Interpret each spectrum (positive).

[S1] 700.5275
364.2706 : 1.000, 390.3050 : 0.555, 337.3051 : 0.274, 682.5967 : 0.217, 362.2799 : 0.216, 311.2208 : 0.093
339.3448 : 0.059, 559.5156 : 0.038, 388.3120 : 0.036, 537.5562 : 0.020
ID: The ion is C39H75NO7P+. This scan alone may not settle the call. Observed at 55.9 min.

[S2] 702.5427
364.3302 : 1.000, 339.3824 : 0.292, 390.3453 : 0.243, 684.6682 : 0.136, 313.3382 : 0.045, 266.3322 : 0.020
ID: The ion is C39H77NO7P+. This scan alone may not settle the call. Observed at 57.7 min.

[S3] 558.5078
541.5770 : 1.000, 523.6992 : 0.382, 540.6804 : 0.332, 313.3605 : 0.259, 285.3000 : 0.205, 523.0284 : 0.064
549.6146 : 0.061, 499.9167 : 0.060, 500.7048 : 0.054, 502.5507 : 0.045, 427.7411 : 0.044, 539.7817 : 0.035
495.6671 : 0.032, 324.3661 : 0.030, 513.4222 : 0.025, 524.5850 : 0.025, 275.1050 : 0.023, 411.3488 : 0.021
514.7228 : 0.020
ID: Likely inorganic or metal-containing ion. Estimated probability 0.65. Observed at 57.9 min.

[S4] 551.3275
495.2661 : 1.000 C30H40O4P+ loss of C4H8, 439.2036 : 0.693 C26H32O4P+ loss of C8H16, 383.1411 : 0.197 C22H24O4P+ loss of C12H24, 496.2692 : 0.187, 440.2072 : 0.108, 551.3298 : 0.050 precursor
384.1445 : 0.025, 327.0780 : 0.024
ID: Ion C34H48O4P+, likely [M+H]+ of C34H47O4P; structure open. Estimated probability 0.74. Observed at 58.4 min.
Possible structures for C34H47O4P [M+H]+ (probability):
bis(2,4-ditert-butylphenyl) phenyl phosphate, CC(C)(C)c1ccc(OP(=O)(Oc2ccccc2)Oc2ccc(C(C)(C)C)cc2C(C)(C)C)c(C(C)(C)C)c1 19%
CC(C)(C)c1ccc(OP(=O)(Oc2ccc(C(C)(C)C)cc2)Oc2ccc(C(C)(C)C)cc2C(C)(C)C)cc1 (in silico) 3%
not listed 78%

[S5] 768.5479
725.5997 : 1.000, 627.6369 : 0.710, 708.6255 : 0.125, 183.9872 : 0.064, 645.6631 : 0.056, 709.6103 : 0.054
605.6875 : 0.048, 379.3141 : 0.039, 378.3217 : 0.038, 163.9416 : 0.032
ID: The ion is C41H80NNaO8P+. This scan alone may not settle the call. Some main peaks are unassigned, so the spectrum may be mixed. Observed at 59.1 min.

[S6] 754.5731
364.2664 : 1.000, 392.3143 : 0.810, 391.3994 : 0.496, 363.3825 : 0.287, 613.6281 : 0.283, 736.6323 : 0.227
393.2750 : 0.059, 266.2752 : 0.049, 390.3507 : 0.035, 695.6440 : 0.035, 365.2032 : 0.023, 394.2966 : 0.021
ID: Ion formula probably C43H81NO7P+. Observed at 59.6 min.

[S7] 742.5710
683.4976 : 1.000 C37H73NaO7P+ loss of C3H9N, 537.5237 : 0.352 C35H69O3+, 742.5710 : 0.281 precursor, 146.9817 : 0.184 C2H5NaO4P+, 559.5060 : 0.105, 184.0733 : 0.102
339.2889 : 0.066 C21H39O3+, 353.3050 : 0.043 C22H41O3+, 365.3049 : 0.020
ID: Ion formula probably C40H82NNaO7P+. Estimated probability 0.71. Observed at 59.7 min.

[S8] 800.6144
184.0382 : 1.000 C11H6NO2+, 659.7441 : 0.189, 757.6696 : 0.168, 658.7487 : 0.096, 185.0471 : 0.030, 657.7728 : 0.022
186.0744 : 0.020
ID: Ion C45H87NO8P+, likely [M+H]+ of C45H86NO8P; structure open. Likely class: Glycerophospholipids. Estimated probability 0.79. Observed at 60.0 min.

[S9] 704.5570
392.3270 : 1.000 C21H47NO3P+, 313.2895 : 0.210 C23H37+, 686.6884 : 0.125, 364.3059 : 0.057, 184.0038 : 0.038
ID: Lipid PE O-34:1 (C39H78NO7P, [M+H]+); chains and positions are not fixed. This scan alone may not settle the call. Estimated probability 0.93. Observed at 60.7 min.

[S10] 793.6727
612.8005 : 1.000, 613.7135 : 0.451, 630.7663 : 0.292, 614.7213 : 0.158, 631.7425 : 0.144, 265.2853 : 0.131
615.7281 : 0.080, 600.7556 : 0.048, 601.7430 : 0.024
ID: Ion formula probably C48H90NO7+. What was isolated is the M+1 isotope of that ion. Observed at 60.9 min.

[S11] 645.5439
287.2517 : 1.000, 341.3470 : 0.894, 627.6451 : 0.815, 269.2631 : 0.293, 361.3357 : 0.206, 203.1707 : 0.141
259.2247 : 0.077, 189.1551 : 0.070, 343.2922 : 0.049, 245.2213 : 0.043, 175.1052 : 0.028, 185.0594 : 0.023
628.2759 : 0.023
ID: Ion formula probably C41H73O5+. This scan alone may not settle the call. Some main peaks are unassigned, so the spectrum may be mixed. Observed at 61.4 min.

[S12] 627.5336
341.3049 : 1.000 C21H41O3+, 627.5342 : 0.830 precursor, 95.0852 : 0.330 C7H11+, 269.2264 : 0.289 C20H29+, 287.2368 : 0.261 C20H31O+, 109.1010 : 0.205 C8H13+
119.0855 : 0.193 C9H11+, 105.0697 : 0.190 C8H9+, 203.1795 : 0.187 C15H23+, 133.1012 : 0.183 C10H13+, 91.0539 : 0.165 C7H7+, 395.3156 : 0.144 C24H43O4+
131.0855 : 0.126 C10H11+, 123.1168 : 0.121 C9H15+, 97.1009 : 0.107 C7H13+, 147.1168 : 0.106 C11H15+, 121.1011 : 0.105 C9H13+, 145.1012 : 0.094 C11H13+
171.1168 : 0.091 C13H15+, 117.0697 : 0.091 C9H9+, 189.1640 : 0.089 C14H21+, 221.0844 : 0.086, 93.0695 : 0.085 C7H9+, 175.1481 : 0.083 C13H19+
157.1011 : 0.083 C12H13+, 185.1325 : 0.081 C14H17+, 161.1323 : 0.080 C12H17+, 107.0853 : 0.074 C8H11+
ID: Ion formula probably C41H71O4+. Likely class: Glycerolipids. Estimated probability 0.87. Observed at 61.5 min.

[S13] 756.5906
392.2933 : 1.000, 364.2518 : 0.487, 365.3121 : 0.322, 393.3483 : 0.234 C22H50O3P+, 738.6395 : 0.222, 390.2884 : 0.219
697.5209 : 0.211, 615.6578 : 0.114, 418.3234 : 0.083, 367.3091 : 0.071, 183.9507 : 0.026, 712.5795 : 0.026
266.3141 : 0.024, 573.5245 : 0.023
ID: Ion formula probably C43H83NO7P+. Estimated probability 0.70. Observed at 61.7 min.

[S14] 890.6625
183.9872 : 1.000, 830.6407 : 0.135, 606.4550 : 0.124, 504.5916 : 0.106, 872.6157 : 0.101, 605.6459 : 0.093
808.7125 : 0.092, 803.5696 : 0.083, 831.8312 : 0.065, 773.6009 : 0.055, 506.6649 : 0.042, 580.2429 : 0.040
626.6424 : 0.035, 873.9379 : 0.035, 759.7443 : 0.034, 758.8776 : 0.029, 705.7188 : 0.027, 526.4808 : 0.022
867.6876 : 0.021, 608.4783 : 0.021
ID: Ion formula probably C52H93NO8P+. Observed at 61.9 min.

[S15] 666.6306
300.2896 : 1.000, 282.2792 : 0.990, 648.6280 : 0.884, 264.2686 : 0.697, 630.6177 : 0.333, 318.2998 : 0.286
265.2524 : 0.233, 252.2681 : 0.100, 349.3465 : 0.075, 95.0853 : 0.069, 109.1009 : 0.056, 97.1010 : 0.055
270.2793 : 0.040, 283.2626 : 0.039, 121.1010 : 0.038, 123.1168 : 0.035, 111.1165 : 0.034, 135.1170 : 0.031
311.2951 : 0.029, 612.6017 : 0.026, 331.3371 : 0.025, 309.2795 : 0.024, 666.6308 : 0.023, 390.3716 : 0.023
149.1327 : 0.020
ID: Low-mass fragments fit 109.1009 C8H13+, 97.1010 C7H13+, 95.0853 C7H11+. Observed at 62.4 min.

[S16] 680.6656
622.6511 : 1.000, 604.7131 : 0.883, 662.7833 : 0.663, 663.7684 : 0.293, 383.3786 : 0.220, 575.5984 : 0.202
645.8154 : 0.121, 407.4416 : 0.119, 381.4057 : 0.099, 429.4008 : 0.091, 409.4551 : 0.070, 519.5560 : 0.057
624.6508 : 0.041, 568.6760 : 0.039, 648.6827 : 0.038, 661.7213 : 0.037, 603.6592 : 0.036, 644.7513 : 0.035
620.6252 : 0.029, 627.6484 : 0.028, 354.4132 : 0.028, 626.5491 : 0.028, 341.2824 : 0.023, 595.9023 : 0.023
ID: Likely inorganic or metal-containing ion. Estimated probability 0.65. Observed at 63.6 min.

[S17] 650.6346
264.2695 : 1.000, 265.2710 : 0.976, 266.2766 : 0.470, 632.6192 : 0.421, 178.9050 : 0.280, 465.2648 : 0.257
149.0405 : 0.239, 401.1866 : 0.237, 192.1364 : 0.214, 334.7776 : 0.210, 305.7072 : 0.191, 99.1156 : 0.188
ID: Ion formula probably C42H82NO3+. What was isolated is the M+2 isotope of that ion. Observed at 63.6 min.

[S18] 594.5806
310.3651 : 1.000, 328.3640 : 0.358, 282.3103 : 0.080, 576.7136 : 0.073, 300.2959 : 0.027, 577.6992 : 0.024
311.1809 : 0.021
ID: The ion is C38H76NO3+. This scan alone may not settle the call. Some main peaks are unassigned, so the spectrum may be mixed. Observed at 63.7 min.

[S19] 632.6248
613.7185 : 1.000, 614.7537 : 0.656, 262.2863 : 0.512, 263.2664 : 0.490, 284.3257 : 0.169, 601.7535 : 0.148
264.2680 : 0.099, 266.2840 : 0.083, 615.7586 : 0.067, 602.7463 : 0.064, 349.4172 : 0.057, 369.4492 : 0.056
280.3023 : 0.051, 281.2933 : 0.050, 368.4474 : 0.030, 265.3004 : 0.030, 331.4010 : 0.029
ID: Ion formula probably C42H80NO2+. What was isolated is the M+2 isotope of that ion. Observed at 64.2 min.

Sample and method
Species: Homo sapiens
Instrument: LTQ Orbitrap Velos
Study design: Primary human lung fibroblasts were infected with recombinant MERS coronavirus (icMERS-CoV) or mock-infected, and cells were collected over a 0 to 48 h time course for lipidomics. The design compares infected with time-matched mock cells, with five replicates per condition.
Method: lipidomics LC-MS/MS, positive mode, HSS T3, LTQ Orbitrap Velos
Treatment: icMERS-CoV infection
Time: 48 h
Material: primary lung fibroblasts
Project: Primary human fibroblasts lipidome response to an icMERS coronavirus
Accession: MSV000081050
